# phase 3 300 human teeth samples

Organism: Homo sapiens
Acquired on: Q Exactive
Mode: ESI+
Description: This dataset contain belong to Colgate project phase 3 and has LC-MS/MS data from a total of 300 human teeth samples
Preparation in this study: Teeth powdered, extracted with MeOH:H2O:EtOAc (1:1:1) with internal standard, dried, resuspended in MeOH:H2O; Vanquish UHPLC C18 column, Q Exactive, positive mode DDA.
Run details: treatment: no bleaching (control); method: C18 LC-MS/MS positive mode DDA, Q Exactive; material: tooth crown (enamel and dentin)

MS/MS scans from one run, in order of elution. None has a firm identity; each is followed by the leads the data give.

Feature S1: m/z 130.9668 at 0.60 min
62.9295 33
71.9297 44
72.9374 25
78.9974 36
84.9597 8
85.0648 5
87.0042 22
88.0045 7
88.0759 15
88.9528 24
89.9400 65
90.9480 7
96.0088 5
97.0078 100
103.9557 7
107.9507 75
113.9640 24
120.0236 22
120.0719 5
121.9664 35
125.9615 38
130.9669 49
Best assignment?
Unassigned.

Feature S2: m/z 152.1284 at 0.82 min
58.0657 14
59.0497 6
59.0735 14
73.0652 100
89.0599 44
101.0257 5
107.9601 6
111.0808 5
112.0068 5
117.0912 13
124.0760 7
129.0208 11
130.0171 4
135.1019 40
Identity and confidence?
Tentatively 2-(2-Ethoxyethoxy)ethanol, CCOCCOCCO or a related isomer (C6H14O3, [M+NH4]+). Estimated probability 0.51.
Ranked candidates for C6H14O3 [M+NH4]+: 2-(2-Ethoxyethoxy)ethanol, CCOCCOCCO: 40% | not listed: 60%
Peak formulas, by exact mass: 59.0497 C3H7O+ | 73.0652 C4H9O+ | 89.0599 C4H9O2+ | 117.0912 C6H13O2+ | 135.1019 C6H15O3+

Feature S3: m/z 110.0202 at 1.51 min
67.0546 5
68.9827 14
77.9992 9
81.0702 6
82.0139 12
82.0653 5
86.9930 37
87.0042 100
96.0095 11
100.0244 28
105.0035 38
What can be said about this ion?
Reads as magnesium adduct ion (MgC2H4N3O+). Estimated probability 0.65.

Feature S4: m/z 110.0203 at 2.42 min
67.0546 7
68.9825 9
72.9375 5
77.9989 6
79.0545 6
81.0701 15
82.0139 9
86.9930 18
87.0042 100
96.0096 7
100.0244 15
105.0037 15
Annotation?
Reads as magnesium adduct ion (MgC2H4N3O+). Estimated probability 0.65.

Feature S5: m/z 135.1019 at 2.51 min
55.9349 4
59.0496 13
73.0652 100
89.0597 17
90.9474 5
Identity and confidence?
Tentatively 2-(2-Ethoxyethoxy)ethanol, CCOCCOCCO (C6H14O3, [M+H]+). Estimated probability 0.56.
Ranked candidates for C6H14O3 [M+H]+: 2-(2-Ethoxyethoxy)ethanol, CCOCCOCCO: 56% | not listed: 44%
Peak formulas, by exact mass: 59.0496 C3H7O+ | 73.0652 C4H9O+ | 89.0597 C4H9O2+

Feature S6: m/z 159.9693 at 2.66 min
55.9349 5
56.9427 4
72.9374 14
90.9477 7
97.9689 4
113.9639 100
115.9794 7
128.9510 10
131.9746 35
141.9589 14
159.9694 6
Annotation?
Reads as inorganic or metal-containing ion. Estimated probability 0.80.

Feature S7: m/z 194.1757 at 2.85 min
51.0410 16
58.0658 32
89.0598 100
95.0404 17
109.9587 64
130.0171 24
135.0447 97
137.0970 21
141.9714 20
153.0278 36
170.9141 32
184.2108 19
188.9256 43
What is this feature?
Unknown.

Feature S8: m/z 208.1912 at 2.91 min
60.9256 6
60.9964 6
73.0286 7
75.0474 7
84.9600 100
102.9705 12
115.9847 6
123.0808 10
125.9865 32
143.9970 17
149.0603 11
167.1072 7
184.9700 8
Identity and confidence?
Best ion formula, uncertain: C10H26NO3+. This spectrum alone may not be enough to confirm it. Much of the strong signal is not assigned to this ion.

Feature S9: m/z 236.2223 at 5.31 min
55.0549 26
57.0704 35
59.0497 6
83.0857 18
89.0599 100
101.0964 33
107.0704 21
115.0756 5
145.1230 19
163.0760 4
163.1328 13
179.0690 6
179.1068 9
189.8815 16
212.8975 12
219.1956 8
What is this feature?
Likely 1-[2-(2-butoxyethoxy)ethoxy]butane, CCCCOCCOCCOCCCC (C12H26O3, [M+NH4]+). Class: Organooxygen compounds. Estimated probability 0.74.
Ranked candidates for C12H26O3 [M+NH4]+: 1-[2-(2-butoxyethoxy)ethoxy]butane, CCCCOCCOCCOCCCC: 74% | not listed: 26%
Peak formulas, by exact mass: 55.0549 C4H7+ | 57.0704 C4H9+ (piece *CCCC) | 59.0497 C3H7O+ | 83.0857 C6H11+ | 101.0964 C6H13O+ (piece *CCOCCCC) | 107.0704 C4H11O3+ | 115.0756 C6H11O2+ | 163.1328 C8H19O3+ (piece *OCCOCCOCCCC) | 219.1956 C12H27O3+

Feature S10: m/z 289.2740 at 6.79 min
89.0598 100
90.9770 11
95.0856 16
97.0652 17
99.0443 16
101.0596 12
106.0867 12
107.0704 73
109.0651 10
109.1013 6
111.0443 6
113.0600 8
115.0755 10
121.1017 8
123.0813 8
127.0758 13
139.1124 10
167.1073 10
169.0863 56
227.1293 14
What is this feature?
Likely formula C17H36O3 ([M+H]+, ion C17H37O3+). Class: Organooxygen compounds. This scan alone may not settle the call. Estimated probability 0.91.
Ranked candidates for C17H36O3 [M+H]+: 2-(2-tridecoxyethoxy)ethanol, CCCCCCCCCCCCCOCCOCCO: 40% | not listed: 60%
Peak formulas, by exact mass: 95.0856 C7H11+ | 97.0652 C6H9O+ | 101.0596 C5H9O2+ | 107.0704 C4H11O3+ | 109.1013 C8H13+ | 115.0755 C6H11O2+ | 121.1017 C9H13+ | 139.1124 C9H15O+

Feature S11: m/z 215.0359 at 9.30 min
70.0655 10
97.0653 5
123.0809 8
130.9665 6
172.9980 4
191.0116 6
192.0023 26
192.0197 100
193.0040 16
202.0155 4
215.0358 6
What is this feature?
Reads as iron adduct ion (FeC6H13N3O2+). Estimated probability 0.56.

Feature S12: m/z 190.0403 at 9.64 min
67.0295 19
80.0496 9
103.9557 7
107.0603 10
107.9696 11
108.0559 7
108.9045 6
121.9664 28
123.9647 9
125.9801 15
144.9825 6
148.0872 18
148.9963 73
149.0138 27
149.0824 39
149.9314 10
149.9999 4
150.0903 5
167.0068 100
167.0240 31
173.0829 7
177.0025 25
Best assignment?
Fragments with one fitting formula: 67.0295 C3H3N2+.

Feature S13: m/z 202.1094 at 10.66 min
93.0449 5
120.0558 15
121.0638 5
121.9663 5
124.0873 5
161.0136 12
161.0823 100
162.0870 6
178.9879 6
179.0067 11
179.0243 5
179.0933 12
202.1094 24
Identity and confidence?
Best ion formula, uncertain: C10H12N5+. This scan alone may not settle the call. Estimated probability 0.72.
Peak formulas, by exact mass: 93.0449 C5H5N2+ | 120.0558 C6H6N3+ | 124.0873 C6H10N3+ | 161.0823 C8H9N4+ | 202.1094 precursor
